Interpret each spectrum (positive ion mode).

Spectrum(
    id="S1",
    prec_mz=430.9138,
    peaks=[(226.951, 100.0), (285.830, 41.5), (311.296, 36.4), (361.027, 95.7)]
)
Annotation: Reads as salt cluster ion (C6H4O10F3Na6+). A better scan would help confirm this. Confidence 0.81. Retention 22.1 min. Collision energy 23.

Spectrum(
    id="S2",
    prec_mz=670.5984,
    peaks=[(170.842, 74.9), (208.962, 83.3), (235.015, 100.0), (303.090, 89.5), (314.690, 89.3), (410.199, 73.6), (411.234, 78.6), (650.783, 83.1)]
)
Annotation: Tentative composition C40H80NO6+. A better scan would help confirm this. Much of the strong signal is not assigned to this ion. Retention 22.1 min. Collision energy 23.

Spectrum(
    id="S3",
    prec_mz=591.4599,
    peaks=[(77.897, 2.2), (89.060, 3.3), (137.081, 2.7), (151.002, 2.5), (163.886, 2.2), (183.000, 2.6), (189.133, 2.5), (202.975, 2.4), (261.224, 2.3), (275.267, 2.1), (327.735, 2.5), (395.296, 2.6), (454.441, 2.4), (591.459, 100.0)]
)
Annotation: The ion is C34H64NaO6+. This ion alone may not settle the call. Retention 22.1 min. Collision energy 23.

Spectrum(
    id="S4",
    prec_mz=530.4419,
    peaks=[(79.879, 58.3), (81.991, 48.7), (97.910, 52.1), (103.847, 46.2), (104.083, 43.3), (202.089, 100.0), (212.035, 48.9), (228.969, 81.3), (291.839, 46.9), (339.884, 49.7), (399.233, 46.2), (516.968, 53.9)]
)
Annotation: Tentative composition C30H60NO6+. A better scan would help confirm this. Much of the strong signal is not assigned to this ion. Retention 22.2 min. Collision energy 23.

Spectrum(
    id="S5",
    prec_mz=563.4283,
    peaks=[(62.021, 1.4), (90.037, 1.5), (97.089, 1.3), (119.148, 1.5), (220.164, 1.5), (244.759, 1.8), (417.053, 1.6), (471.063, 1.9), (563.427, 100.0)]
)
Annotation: Tentative composition C32H60NaO6+. This ion alone may not settle the call. Retention 22.1 min. Collision energy 23.

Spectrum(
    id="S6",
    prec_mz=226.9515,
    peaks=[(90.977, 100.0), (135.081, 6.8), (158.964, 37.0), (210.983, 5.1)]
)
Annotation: Likely inorganic or metal-containing ion. Confidence 0.65. Retention 22.1 min. Collision energy 23.

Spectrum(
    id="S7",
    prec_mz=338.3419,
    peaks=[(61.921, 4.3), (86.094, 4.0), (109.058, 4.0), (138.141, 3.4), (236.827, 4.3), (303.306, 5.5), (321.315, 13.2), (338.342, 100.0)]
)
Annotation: Tentative composition C22H44NO+. Retention 22.1 min. Collision energy 23.

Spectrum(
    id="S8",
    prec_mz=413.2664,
    peaks=[(129.880, 0.6), (189.016, 0.6, "C8H6NaO4+"), (301.141, 8.3, "C16H22NaO4+"), (382.690, 0.6), (413.266, 100.0, "C24H38NaO4+ precursor")]
)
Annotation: Tentatively Diisooctyl phthalate, CC(C)CCCCCOC(=O)c1ccccc1C(=O)OCCCCCC(C)C or a related isomer (C24H38O4, [M+Na]+). Confidence 0.62. Retention 22.1 min. Collision energy 23.
Structure candidates for C24H38O4 [M+Na]+, most likely first: Dioctyl Phthalate, CCCCCCCCOC(=O)c1ccccc1C(=O)OCCCCCCCC: 0.30 | Diisooctyl phthalate, CC(C)CCCCCOC(=O)c1ccccc1C(=O)OCCCCCC(C)C: 0.24 | other: 0.46

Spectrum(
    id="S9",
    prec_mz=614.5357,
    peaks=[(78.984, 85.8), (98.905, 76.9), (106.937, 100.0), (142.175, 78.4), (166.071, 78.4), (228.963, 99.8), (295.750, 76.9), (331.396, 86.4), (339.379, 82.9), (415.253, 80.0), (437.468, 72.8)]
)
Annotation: The ion is C36H72NO6+. A better scan would help confirm this. Much of the strong signal is not assigned to this ion. Retention 22.0 min. Collision energy 23.

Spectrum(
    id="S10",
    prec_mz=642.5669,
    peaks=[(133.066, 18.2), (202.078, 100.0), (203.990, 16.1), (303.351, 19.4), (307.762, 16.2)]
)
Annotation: Tentative composition C38H76NO6+. A better scan would help confirm this. Retention 22.0 min. Collision energy 23.

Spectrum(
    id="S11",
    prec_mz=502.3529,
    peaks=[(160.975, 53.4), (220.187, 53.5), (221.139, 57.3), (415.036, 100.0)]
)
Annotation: Likely siloxane background ion. A better scan would help confirm this. Confidence 0.93. Retention 22.0 min. Collision energy 23.

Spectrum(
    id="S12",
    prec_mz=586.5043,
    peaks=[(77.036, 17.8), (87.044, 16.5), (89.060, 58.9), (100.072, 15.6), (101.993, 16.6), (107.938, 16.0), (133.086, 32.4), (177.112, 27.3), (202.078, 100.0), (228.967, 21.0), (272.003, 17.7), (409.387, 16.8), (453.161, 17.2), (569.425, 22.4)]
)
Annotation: The ion is C34H68NO6+. A better scan would help confirm this. Retention 22.0 min. Collision energy 23.

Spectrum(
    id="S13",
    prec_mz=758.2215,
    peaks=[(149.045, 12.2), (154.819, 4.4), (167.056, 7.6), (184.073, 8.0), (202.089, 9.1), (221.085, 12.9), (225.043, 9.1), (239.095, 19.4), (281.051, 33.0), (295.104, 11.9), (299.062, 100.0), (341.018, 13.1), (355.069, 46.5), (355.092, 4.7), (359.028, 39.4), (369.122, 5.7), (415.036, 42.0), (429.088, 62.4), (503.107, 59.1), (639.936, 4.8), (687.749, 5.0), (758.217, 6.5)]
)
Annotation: Not annotated. Retention 22.1 min. Collision energy 23.

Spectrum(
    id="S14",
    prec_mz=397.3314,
    peaks=[(57.070, 6.8, "C4H9+"), (71.086, 2.1, "C5H11+"), (81.070, 8.7, "C6H9+"), (113.857, 2.2), (119.140, 2.2), (127.112, 11.9, "C8H15O+"), (138.089, 2.4), (155.143, 11.0, "C10H19O+"), (184.884, 1.9), (228.964, 4.4), (230.165, 2.1), (245.156, 2.3), (288.698, 2.1), (353.069, 2.0), (385.912, 2.3), (397.331, 100.0, "C24H45O4+ precursor")]
)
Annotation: Tentative composition C24H45O4+. Retention 22.1 min. Collision energy 23.

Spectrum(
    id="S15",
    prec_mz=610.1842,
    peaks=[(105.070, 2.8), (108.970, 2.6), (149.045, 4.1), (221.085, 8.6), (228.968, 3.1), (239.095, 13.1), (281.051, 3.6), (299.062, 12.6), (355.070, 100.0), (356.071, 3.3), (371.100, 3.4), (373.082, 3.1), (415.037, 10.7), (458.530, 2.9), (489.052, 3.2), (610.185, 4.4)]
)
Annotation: Likely siloxane background ion. Confidence 0.95. Retention 22.0 min. Collision energy 23.

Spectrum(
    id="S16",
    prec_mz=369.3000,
    peaks=[(50.902, 1.3), (57.070, 11.8, "C4H9+"), (81.070, 7.5, "C6H9+"), (99.080, 3.8, "C6H11O+"), (109.101, 3.7, "C8H13+"), (127.112, 24.9, "C8H15O+"), (154.921, 1.6), (162.012, 1.3), (202.077, 7.8), (257.783, 1.3), (299.060, 1.3), (327.078, 1.8), (369.300, 100.0, "C22H41O4+ precursor")]
)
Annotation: Tentative composition C22H41O4+. Retention 22.0 min. Collision energy 23.

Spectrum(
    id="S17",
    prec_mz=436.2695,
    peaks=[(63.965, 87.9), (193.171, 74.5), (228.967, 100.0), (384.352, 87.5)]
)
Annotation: Tentative composition C24H38NO6+. This ion alone may not settle the call. Much of the strong signal is not assigned to this ion. Retention 22.1 min. Collision energy 23.

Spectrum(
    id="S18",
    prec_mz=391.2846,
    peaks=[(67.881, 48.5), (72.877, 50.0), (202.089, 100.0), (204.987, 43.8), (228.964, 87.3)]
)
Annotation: Tentative composition C24H39O4+. This ion alone may not settle the call. Much of the strong signal is not assigned to this ion. Retention 22.1 min. Collision energy 23.

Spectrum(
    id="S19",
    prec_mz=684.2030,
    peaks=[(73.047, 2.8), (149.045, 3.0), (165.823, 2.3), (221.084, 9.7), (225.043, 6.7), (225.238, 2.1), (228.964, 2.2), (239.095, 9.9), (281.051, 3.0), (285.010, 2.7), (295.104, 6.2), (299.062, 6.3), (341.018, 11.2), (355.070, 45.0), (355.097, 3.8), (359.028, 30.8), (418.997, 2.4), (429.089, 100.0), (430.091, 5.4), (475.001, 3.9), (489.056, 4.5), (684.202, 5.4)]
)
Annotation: Likely siloxane background ion. Confidence 0.95. Retention 22.1 min. Collision energy 23.

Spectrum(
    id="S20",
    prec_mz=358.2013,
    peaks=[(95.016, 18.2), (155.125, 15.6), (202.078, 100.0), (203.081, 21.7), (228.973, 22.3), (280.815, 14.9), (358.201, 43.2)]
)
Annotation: Tentative composition C21H28NO4+. A better scan would help confirm this. Retention 22.0 min. Collision energy 23.

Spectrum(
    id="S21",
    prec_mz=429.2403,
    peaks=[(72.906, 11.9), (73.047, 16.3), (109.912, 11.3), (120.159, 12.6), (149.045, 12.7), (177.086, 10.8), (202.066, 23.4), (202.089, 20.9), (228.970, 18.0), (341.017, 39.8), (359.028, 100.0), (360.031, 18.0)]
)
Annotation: Likely siloxane background ion. Confidence 0.95. Retention 22.1 min. Collision energy 23.

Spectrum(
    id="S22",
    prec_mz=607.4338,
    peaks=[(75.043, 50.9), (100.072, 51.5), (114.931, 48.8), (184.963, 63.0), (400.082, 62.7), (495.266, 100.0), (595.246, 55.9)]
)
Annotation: The ion is C34H64KO6+. This ion alone may not settle the call. Much of the strong signal is not assigned to this ion. Retention 22.1 min. Collision energy 23.

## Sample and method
Species: Homo sapiens
MS platform: Thermo Orbitrap Exploris 240
Preparation in this study: Cells washed with PBS, scraped in cold 50% methanol, lipids extracted twice with chloroform, dried, resuspended in methanol:chloroform:isopropanol 1:1:1; reverse-phase C18 UHPLC, Orbitrap Exploris 240, positive mode, full scan with dd-MS2.
Time: 48 hours post infection
Strain: HFF-hTERT fibroblasts
Treatment: HCMV infection (TB40/E-GFP)
Material: cultured fibroblast cells
Title: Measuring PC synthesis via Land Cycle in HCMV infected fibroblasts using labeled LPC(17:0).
